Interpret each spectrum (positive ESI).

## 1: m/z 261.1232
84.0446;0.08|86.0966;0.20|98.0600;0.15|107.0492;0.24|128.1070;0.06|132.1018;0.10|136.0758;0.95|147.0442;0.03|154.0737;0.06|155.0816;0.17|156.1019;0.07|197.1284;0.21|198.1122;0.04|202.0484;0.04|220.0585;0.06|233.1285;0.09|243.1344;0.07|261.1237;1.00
Likely cyclo(tyrosyl-prolyl), O=C1NC(Cc2ccc(O)cc2)C(=O)N2CCCC12 or a close isomer (C14H16N2O3, [M+H]+). It comes off at 1.5 min.
Peaks:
  261.1237 C14H17N2O3+ (precursor)
  233.1285 C13H17N2O2+ (CO lost)
  156.1019 C8H14NO2+
  155.0816 C7H11N2O2+
  136.0758 C8H10NO+
  107.0492 C7H7O+
  98.0600 C5H8NO+
  86.0966 C5H12N+
  84.0446 C4H6NO+
Structure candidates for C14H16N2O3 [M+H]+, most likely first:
  0.82 cyclo(tyrosyl-prolyl), O=C1NC(Cc2ccc(O)cc2)C(=O)N2CCCC12
  0.18 none of these

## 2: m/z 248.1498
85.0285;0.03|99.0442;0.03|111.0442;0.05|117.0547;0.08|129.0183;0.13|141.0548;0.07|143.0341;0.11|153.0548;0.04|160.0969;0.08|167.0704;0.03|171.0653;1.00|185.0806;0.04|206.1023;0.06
Tentative composition C11H22NO5+. It comes off at 1.6 min.
Peaks:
  206.1023 C8H16NO5+ (C3H6 lost)
  171.0653 C8H11O4+ (C3H11NO lost)
  160.0969 C7H14NO3+ (C4H8O2 lost)
  153.0548 C8H9O3+ (C3H13NO2 lost)
  129.0183 C5H5O4+
  117.0547 C5H9O3+
  111.0442 C6H7O2+

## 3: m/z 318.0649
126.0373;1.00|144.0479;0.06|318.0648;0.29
Ranked ion formulas (unconfirmed): C12H16NO7S+ (score 0.88, explains 90%). Top candidate: [M+H]+ of C12H15NO7S. If C12H16NO7S+: fragments: 144.0479 C6H10NOS+, 126.0373 C6H8NS+. It comes off at 1.6 min.

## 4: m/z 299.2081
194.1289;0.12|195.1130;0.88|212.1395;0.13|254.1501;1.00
Tentative composition C14H27N4O3+. It comes off at 0.8 min.
Peaks:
  254.1501 C12H20N3O3+ (C2H7N lost)
  212.1395 C10H18N3O2+ (C4H9NO lost)
  195.1130 C10H15N2O2+
  194.1289 C10H16N3O+

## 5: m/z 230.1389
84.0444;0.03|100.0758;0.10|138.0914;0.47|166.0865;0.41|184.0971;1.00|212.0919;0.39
Likely formula C11H19NO4 ([M+H]+, ion C11H20NO4+). It comes off at 0.8 min.
Peaks:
  184.0971 C9H14NO3+ (C2H6O lost)
  166.0865 C9H12NO2+ (C2H8O2 lost)
  138.0914 C8H12NO+ (C3H8O3 lost)
  100.0758 C5H10NO+

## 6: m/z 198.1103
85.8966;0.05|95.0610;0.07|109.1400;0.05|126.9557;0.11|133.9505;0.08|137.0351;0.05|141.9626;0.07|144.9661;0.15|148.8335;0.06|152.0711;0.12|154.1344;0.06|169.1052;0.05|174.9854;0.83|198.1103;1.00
The ion is C8H17NNaO3+. Another ion of the same compound would help confirm this. It comes off at 1.3 min.

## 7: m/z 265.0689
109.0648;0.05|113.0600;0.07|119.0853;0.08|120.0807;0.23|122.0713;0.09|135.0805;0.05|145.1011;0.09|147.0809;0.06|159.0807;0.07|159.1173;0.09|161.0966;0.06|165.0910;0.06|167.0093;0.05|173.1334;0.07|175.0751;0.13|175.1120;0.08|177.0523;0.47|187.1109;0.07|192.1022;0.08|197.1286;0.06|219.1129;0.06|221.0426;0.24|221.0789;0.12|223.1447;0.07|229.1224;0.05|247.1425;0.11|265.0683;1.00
Precursor loses CO2 to 221.0789. Low-mass fragments fit 135.0805 C9H11O+, 122.0713 C6H8N3+, 119.0853 C9H11+, 113.0600 C6H9O2+, 109.0648 C7H9O+. It comes off at 1.6 min.

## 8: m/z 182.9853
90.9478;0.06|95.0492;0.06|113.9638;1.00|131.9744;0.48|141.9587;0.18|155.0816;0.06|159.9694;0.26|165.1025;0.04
Likely inorganic or metal-containing ion. It comes off at 0.7 min.

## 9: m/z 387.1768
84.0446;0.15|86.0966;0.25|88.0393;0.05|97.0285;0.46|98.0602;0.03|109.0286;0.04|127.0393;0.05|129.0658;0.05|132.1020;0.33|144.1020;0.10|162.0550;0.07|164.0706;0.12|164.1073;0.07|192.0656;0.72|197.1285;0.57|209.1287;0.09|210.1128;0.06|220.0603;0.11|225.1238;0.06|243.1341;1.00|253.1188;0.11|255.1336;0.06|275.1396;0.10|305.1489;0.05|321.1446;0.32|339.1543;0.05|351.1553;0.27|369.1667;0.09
Tentative composition C17H27N2O8+. It comes off at 1.5 min.
Peaks:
  369.1667 C17H25N2O7+ (H2O lost)
  351.1553 C17H23N2O6+ (2 H2O lost)
  339.1543 C16H23N2O6+ (CH4O2 lost)
  321.1446 C16H21N2O5+ (CH6O3 lost)
  305.1489 C16H21N2O4+ (CH6O4 lost)
  275.1396 C15H19N2O3+
  255.1336 C12H19N2O4+
  253.1188 C12H17N2O4+
  243.1341 C11H19N2O4+
  225.1238 C11H17N2O3+
  210.1128 C11H16NO3+
  209.1287 C11H17N2O2+
  197.1285 C10H17N2O2+
  192.0656 C10H10NO3+
  164.1073 C10H14NO+
  164.0706 C9H10NO2+
  162.0550 C9H8NO2+
  144.1020 C7H14NO2+
  132.1020 C6H14NO2+
  129.0658 C5H9N2O2+
  127.0393 C6H7O3+
  109.0286 C6H5O2+
  97.0285 C5H5O2+
  88.0393 C3H6NO2+
  86.0966 C5H12N+
  84.0446 C4H6NO+

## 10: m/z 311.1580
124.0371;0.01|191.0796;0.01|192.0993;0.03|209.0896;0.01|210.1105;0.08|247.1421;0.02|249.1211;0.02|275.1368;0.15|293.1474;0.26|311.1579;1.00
Tentative composition C13H24N2NaO5+. It comes off at 0.9 min.
Peaks:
  311.1579 C13H24N2NaO5+ (precursor)
  293.1474 C13H22N2NaO4+ (H2O lost)
  249.1211 C11H18N2NaO3+ (C2H6O2 lost)
  247.1421 C12H20N2NaO2+ (CH2O2 + H2O lost)
  210.1105 C9H17NNaO3+
  192.0993 C9H15NNaO2+
  124.0371 C4H7NNaO2+

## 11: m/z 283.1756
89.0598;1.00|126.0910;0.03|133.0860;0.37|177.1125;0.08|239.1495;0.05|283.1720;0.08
[M+H]+ of C12H26O7, probably Hexaethylene glycol, OCCOCCOCCOCCOCCOCCO. It comes off at 1.6 min.
Peaks:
  239.1495 C10H23O6+ (C2H4O lost)
  177.1125 C8H17O4+ (piece *CCOCCOCCOCCO)
  133.0860 C6H13O3+ (piece *CCOCCOCCO)
  89.0598 C4H9O2+ (piece *CCOCCO)
Structure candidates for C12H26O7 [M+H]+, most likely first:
  0.83 Hexaethylene glycol, OCCOCCOCCOCCOCCOCCO
  0.17 none of these

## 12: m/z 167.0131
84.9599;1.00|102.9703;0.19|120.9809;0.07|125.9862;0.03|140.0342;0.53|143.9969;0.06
Reads as calcium adduct ion (CaC5H7N2O2+). This scan alone may not settle the call. It comes off at 1.0 min.

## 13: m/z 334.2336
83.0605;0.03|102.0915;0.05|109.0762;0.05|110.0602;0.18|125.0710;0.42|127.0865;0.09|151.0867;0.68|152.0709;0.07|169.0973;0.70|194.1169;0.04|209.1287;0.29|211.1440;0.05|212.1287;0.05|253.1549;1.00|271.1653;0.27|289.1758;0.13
Precursor loses C2H7N to 289.1758. Low-mass fragments fit 127.0865 C6H11N2O+, 125.0710 C6H9N2O+, 110.0602 C6H8NO+, 102.0915 C5H12NO+. Ranked ion formulas (unconfirmed): C15H32N3O5+ (score 0.37, explains 84%). It comes off at 1.1 min.

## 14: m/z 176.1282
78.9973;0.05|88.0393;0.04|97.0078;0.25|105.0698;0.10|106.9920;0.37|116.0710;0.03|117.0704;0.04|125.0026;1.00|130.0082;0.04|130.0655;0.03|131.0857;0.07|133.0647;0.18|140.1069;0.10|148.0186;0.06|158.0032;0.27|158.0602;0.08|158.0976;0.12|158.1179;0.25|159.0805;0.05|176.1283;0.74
Likely formula C8H17NO3 ([M+H]+, ion C8H18NO3+). Some main peaks are unassigned, so the spectrum may be mixed. It comes off at 1.3 min.

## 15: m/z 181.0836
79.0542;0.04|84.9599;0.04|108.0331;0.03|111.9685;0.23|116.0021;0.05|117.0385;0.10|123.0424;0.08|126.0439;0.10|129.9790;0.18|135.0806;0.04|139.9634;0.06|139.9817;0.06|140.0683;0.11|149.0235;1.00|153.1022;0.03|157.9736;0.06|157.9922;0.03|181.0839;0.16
The ion is C8H14NaO3+. May be an in-source fragment. Some main peaks are unassigned, so the spectrum may be mixed. It comes off at 1.6 min.

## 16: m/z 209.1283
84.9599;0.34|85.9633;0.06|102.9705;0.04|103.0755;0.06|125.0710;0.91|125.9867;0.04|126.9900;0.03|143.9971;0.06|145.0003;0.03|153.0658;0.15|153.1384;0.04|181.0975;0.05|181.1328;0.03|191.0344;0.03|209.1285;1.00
The ion is C11H17N2O2+. This scan alone may not settle the call. It comes off at 1.3 min.
Peaks:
  209.1285 C11H17N2O2+ (precursor)
  181.0975 C9H13N2O2+ (C2H4 lost)
  153.1384 C9H17N2+ (C2O2 lost)
  153.0658 C7H9N2O2+ (C4H8 lost)
  125.0710 C6H9N2O+ (C5H8O lost)
  103.0755 C5H11O2+

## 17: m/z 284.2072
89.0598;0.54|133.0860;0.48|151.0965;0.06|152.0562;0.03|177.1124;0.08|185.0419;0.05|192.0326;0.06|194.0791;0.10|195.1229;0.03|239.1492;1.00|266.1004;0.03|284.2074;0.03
Tentatively 3,6,9,12,15-Pentaoxaheptadecan-1-ol, CCOCCOCCOCCOCCOCCO (C12H26O6, [M+NH4]+). It comes off at 1.0 min.
Peaks:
  284.2074 C12H30NO6+ (precursor)
  239.1492 C10H23O6+ (C2H7N lost)
  151.0965 C6H15O4+
  133.0860 C6H13O3+
  89.0598 C4H9O2+
Structure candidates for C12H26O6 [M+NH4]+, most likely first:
  0.53 3,6,9,12,15-Pentaoxaheptadecan-1-ol, CCOCCOCCOCCOCCOCCO
  0.47 none of these

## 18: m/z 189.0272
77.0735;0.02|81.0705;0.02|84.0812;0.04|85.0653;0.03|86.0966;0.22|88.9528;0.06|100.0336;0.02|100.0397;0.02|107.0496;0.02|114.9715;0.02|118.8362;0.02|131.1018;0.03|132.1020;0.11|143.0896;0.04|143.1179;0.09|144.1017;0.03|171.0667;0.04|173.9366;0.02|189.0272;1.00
The ion is C7H6N2NaO3+. Another ion of the same compound would help confirm this. It comes off at 0.7 min.

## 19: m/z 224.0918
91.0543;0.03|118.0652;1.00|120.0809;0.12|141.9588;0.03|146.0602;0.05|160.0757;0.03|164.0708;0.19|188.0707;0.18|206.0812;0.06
[M+H]+ of C11H13NO4, probably 2-acetamido-3-hydroxy-3-phenylpropanoic acid, CC(=O)NC(C(=O)O)C(O)c1ccccc1. It comes off at 1.1 min.
Peaks:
  206.0812 C11H12NO3+ (H2O lost)
  188.0707 C11H10NO2+ (2 H2O lost)
  164.0708 C9H10NO2+ (C2H4O2 lost)
  146.0602 C9H8NO+ (C2H6O3 lost)
  120.0809 C8H10N+ phenylalanine immonium
  118.0652 C8H8N+
Structure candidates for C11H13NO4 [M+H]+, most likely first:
  0.74 2-acetamido-3-hydroxy-3-phenylpropanoic acid, CC(=O)NC(C(=O)O)C(O)c1ccccc1
  0.03 acetyl (2S)-2-amino-3-hydroxy-3-phenylpropanoate, CC(=O)OC(=O)C(N)C(O)c1ccccc1
  0.23 none of these

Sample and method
Sample origin: Bacillus subtilis
Instrument: Q Exactive
Project: Bacillus-Fungus interaction IV
